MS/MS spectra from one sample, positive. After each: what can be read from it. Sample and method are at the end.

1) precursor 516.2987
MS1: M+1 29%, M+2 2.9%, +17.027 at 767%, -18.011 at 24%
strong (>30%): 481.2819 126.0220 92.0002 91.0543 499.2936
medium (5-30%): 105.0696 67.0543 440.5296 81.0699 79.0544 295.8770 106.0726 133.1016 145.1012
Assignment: Composition C26H46NO7S+; not identified further. It comes off at 5.2 min. CE 53.

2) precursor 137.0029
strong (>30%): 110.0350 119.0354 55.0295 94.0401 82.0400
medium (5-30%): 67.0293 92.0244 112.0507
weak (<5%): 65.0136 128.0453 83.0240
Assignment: Formula: undetermined. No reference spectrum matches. The spectrum may be mixed. It comes off at 4.6 min. CE 53.

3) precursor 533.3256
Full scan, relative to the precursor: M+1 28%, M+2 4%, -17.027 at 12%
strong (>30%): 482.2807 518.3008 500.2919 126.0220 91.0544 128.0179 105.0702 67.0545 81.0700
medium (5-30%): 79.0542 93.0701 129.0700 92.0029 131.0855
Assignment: Tentatively Taurocholic acid, CC(CCC(=O)NCCS(=O)(=O)O)C1CCC2C3C(O)CC4CC(O)CCC4(C)C3CC(O)C12C or a related isomer (C26H45NO7S, [M+NH4]+). It comes off at 5.3 min. CE 53.
Assigned peaks: 67.0545 = C5H7+; 79.0542 = C6H7+; 81.0700 = C6H9+; 91.0544 = C7H7+; 93.0701 = C7H9+; 105.0702 = C8H9+; 126.0220 = C2H8NO3S+; 129.0700 = C10H9+; 131.0855 = C10H11+; 482.2807 = C25H42N2O5S+•; 500.2919 = C25H44N2O6S+•

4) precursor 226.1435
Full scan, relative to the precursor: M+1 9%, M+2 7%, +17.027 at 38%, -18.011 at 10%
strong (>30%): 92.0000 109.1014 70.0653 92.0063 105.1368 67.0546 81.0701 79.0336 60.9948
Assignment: Composition C12H20NO3+; not identified further. A better scan would help confirm this. Some main peaks are unassigned, so the spectrum may be mixed. It comes off at 5.2 min. CE 53.

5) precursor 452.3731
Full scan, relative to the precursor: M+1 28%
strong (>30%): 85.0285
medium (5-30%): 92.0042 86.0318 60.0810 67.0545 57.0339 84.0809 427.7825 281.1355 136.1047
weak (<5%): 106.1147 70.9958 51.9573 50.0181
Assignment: Composition C27H50NO4+; not identified further. A better scan would help confirm this. It comes off at 5.3 min. CE 53.
Assigned peaks: 57.0339 = C3H5O+; 60.0810 = C3H10N+; 67.0545 = C5H7+; 84.0809 = C5H10N+; 85.0285 = C4H5O2+

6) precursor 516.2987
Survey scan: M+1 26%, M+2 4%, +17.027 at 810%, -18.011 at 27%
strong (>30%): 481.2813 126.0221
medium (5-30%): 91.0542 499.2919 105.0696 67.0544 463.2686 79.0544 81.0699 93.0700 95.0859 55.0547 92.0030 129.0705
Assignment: Composition C26H46NO7S+; not identified further. Likely class: Steroids and steroid derivatives. It comes off at 5.6 min. CE 53.
Assigned peaks: 55.0547 = C4H7+; 67.0544 = C5H7+; 79.0544 = C6H7+; 81.0699 = C6H9+; 91.0542 = C7H7+; 93.0700 = C7H9+; 95.0859 = C7H11+; 105.0696 = C8H9+; 126.0221 = C2H8NO3S+; 129.0705 = C10H9+

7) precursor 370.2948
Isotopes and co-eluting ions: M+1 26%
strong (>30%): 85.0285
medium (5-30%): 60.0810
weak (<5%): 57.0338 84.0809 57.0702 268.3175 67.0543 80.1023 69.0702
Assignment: C21H40NO4+; most likely C21H40NO4 as [M]+. No structure assigned. Likely class: Fatty Acyls. It comes off at 5.5 min. CE 53.
Assigned peaks: 57.0338 = C3H5O+; 60.0810 = C3H10N+; 85.0285 = C4H5O2+

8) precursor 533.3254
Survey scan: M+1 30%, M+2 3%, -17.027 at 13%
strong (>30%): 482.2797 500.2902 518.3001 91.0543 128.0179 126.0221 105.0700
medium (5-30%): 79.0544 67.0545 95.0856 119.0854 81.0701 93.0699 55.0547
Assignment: Tentative composition C26H49N2O7S+. It comes off at 5.7 min. CE 53.
Assigned peaks: 55.0547 = C4H7+; 67.0545 = C5H7+; 79.0544 = C6H7+; 81.0701 = C6H9+; 91.0543 = C7H7+; 93.0699 = C7H9+; 95.0856 = C7H11+; 105.0700 = C8H9+; 119.0854 = C9H11+; 126.0221 = C2H8NO3S+

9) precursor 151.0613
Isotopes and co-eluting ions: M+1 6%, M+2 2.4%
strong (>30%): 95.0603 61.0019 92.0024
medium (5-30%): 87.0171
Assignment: Composition C6H7N4O+; not identified further. A better scan would help confirm this. Some main peaks are unassigned, so the spectrum may be mixed. It comes off at 4.9 min. CE 53.

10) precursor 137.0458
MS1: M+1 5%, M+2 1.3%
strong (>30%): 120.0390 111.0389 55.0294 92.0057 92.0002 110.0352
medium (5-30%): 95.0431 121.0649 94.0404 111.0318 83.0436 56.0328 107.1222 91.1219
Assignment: C5H5N4O+; most likely C5H4N4O as [M+H]+. No structure assigned. Some main peaks are unassigned, so the spectrum may be mixed. It comes off at 4.8 min. CE 53.

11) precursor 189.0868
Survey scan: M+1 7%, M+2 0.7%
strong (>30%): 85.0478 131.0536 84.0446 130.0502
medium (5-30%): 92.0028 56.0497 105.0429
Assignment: Composition C7H13N2O4+; not identified further. Some main peaks are unassigned, so the spectrum may be mixed. It comes off at 4.9 min. CE 53.

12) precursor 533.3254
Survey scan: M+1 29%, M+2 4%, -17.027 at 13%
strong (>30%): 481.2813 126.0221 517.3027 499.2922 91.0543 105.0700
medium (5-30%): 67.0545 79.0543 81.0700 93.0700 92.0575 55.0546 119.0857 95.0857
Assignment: Tentative composition C26H49N2O7S+. It comes off at 5.5 min. CE 53.
Assigned peaks: 55.0546 = C4H7+; 67.0545 = C5H7+; 79.0543 = C6H7+; 81.0700 = C6H9+; 91.0543 = C7H7+; 93.0700 = C7H9+; 95.0857 = C7H11+; 105.0700 = C8H9+; 119.0857 = C9H11+; 126.0221 = C2H8NO3S+

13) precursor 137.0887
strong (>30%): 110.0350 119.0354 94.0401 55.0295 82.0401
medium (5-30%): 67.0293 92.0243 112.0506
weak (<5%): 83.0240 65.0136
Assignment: Formula: undetermined. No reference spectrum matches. The spectrum may be mixed. It comes off at 4.6 min. CE 53.

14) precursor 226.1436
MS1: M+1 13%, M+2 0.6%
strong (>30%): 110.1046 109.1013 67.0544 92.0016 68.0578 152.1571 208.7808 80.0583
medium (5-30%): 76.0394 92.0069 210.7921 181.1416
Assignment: Tentative composition C12H20NO3+. Some main peaks are unassigned, so the spectrum may be mixed. It comes off at 4.9 min. CE 53.

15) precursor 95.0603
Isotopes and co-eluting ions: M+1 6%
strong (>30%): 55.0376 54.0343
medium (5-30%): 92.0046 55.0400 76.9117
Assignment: Tentative composition C5H7N2+. Some main peaks are unassigned, so the spectrum may be mixed. It comes off at 4.9 min. CE 53.

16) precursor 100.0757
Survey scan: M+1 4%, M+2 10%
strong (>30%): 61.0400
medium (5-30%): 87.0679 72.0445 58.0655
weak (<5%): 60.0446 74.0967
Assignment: Composition C5H10NO+; not identified further. Some main peaks are unassigned, so the spectrum may be mixed. It comes off at 5.7 min. CE 53.

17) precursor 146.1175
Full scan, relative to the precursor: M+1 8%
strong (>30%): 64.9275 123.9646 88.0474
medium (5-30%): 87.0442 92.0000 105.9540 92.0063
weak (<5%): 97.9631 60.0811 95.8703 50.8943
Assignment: Composition C7H16NO2+; not identified further. Some main peaks are unassigned, so the spectrum may be mixed. It comes off at 5.7 min. CE 53.

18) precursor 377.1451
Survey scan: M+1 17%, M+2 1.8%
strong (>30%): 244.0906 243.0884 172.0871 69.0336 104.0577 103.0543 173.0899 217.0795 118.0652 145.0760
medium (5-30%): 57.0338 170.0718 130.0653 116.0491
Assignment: Composition C17H21N4O6+; not identified further. Likely class: Pteridines and derivatives. It comes off at 4.9 min. CE 53.
Assigned peaks: 57.0338 = C3H5O+; 69.0336 = C4H5O+; 103.0543 = C8H7+; 116.0491 = C8H6N+; 118.0652 = C8H8N+; 130.0653 = C9H8N+; 145.0760 = C9H9N2+; 170.0718 = C10H8N3+; 172.0871 = C10H10N3+; 243.0884 = C12H11N4O2+

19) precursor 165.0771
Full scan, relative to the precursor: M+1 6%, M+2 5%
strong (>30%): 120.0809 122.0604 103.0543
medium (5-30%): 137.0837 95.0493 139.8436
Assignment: Composition C7H9N4O+; not identified further. A better scan would help confirm this. Some main peaks are unassigned, so the spectrum may be mixed. It comes off at 5.2 min. CE 53.

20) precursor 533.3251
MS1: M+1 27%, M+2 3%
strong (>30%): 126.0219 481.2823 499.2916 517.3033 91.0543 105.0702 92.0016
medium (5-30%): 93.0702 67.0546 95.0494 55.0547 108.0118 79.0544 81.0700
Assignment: Tentatively Taurocholic acid, CC(CCC(=O)NCCS(=O)(=O)O)C1CCC2C3C(O)CC4CC(O)CCC4(C)C3CC(O)C12C or a related isomer (C26H45NO7S, [M+NH4]+). It comes off at 4.8 min. CE 53.
Candidates for C26H45NO7S [M+NH4]+, with the chance of each: taurohyocholic acid, CC(CCC(=O)NCCS(=O)(=O)O)C1CCC2C3C(O)C(O)C4CC(O)CCC4(C)C3CCC12C (0.08); Taurocholic acid, CC(CCC(=O)NCCS(=O)(=O)O)C1CCC2C3C(O)CC4CC(O)CCC4(C)C3CC(O)C12C (0.05); other (0.87)
Assigned peaks: 55.0547 = C4H7+; 67.0546 = C5H7+; 79.0544 = C6H7+; 81.0700 = C6H9+; 91.0543 = C7H7+; 92.0016 = C4N2O+•; 93.0702 = C7H9+; 95.0494 = C6H7O+; 105.0702 = C8H9+; 108.0118 = C2H6NO2S+; 126.0219 = C2H8NO3S+

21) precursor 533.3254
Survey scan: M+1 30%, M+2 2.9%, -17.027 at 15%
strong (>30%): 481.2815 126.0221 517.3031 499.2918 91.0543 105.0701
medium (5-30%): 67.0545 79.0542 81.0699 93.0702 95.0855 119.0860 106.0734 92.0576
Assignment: Tentative composition C26H49N2O7S+. It comes off at 5.1 min. CE 53.
Assigned peaks: 67.0545 = C5H7+; 79.0542 = C6H7+; 81.0699 = C6H9+; 91.0543 = C7H7+; 93.0702 = C7H9+; 95.0855 = C7H11+; 105.0701 = C8H9+; 119.0860 = C9H11+; 126.0221 = C2H8NO3S+

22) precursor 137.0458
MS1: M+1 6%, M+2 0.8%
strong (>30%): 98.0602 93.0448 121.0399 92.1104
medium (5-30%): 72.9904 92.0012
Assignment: C5H5N4O+; most likely C5H4N4O as [M+H]+. No structure assigned. Some main peaks are unassigned, so the spectrum may be mixed. It comes off at 4.8 min. CE 53.

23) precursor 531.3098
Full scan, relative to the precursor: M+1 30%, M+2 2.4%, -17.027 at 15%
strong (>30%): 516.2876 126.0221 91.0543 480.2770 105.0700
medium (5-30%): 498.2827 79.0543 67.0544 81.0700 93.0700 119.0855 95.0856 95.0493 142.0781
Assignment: Tentative composition C26H47N2O7S+. This ion alone may not settle the call. It comes off at 5.8 min. CE 53.
Assigned peaks: 67.0544 = C5H7+; 79.0543 = C6H7+; 81.0700 = C6H9+; 91.0543 = C7H7+; 93.0700 = C7H9+; 95.0493 = C6H7O+; 95.0856 = C7H11+; 105.0700 = C8H9+; 119.0855 = C9H11+; 126.0221 = C2H8NO3S+; 142.0781 = C11H10+•; 516.2876 = C25H44N2O7S+•

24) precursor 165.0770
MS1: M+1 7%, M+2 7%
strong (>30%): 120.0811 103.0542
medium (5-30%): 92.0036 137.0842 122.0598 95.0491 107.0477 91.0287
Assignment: Composition C7H9N4O+; not identified further. A better scan would help confirm this. Some main peaks are unassigned, so the spectrum may be mixed. It comes off at 4.8 min. CE 53.

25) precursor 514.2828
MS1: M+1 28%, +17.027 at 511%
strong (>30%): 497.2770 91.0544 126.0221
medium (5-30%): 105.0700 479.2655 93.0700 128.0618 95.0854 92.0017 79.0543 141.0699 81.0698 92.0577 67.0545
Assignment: Tentative composition C26H44NO7S+. A better scan would help confirm this. It comes off at 5.8 min. CE 53.
Assigned peaks: 67.0545 = C5H7+; 79.0543 = C6H7+; 81.0698 = C6H9+; 91.0544 = C7H7+; 93.0700 = C7H9+; 95.0854 = C7H11+; 105.0700 = C8H9+; 126.0221 = C2H8NO3S+; 128.0618 = C10H8+•; 141.0699 = C11H9+

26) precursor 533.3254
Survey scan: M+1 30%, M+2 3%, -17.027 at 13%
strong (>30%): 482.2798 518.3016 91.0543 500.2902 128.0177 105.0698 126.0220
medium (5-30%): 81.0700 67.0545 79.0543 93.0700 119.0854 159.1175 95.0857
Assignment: Tentative composition C26H49N2O7S+. It comes off at 5.7 min. CE 53.
Assigned peaks: 67.0545 = C5H7+; 79.0543 = C6H7+; 81.0700 = C6H9+; 91.0543 = C7H7+; 93.0700 = C7H9+; 95.0857 = C7H11+; 105.0698 = C8H9+; 119.0854 = C9H11+; 126.0220 = C2H8NO3S+; 159.1175 = C12H15+; 518.3016 = C25H46N2O7S+•

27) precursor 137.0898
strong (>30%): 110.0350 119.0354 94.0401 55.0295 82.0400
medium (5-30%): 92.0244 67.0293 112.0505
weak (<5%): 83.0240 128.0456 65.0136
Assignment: Formula: undetermined. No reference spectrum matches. The spectrum may be mixed. It comes off at 4.6 min. CE 53.

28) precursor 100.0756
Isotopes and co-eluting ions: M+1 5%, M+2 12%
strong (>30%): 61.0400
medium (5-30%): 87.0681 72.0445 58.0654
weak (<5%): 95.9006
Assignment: Composition C5H10NO+; not identified further. Some main peaks are unassigned, so the spectrum may be mixed. It comes off at 5.4 min. CE 53.

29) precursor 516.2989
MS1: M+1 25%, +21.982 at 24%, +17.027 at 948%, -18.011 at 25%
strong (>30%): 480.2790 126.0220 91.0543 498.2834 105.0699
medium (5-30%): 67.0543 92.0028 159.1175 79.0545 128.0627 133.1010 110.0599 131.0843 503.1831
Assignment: Tentative composition C26H46NO7S+. It comes off at 4.9 min. CE 53.
Assigned peaks: 67.0543 = C5H7+; 79.0545 = C6H7+; 91.0543 = C7H7+; 105.0699 = C8H9+; 110.0599 = C6H8NO+; 126.0220 = C2H8NO3S+; 128.0627 = C10H8+•; 133.1010 = C10H13+; 159.1175 = C12H15+; 480.2790 = C26H42NO5S+

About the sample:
Mass spectrometer: Thermo Q Exactive Orbitrap
Study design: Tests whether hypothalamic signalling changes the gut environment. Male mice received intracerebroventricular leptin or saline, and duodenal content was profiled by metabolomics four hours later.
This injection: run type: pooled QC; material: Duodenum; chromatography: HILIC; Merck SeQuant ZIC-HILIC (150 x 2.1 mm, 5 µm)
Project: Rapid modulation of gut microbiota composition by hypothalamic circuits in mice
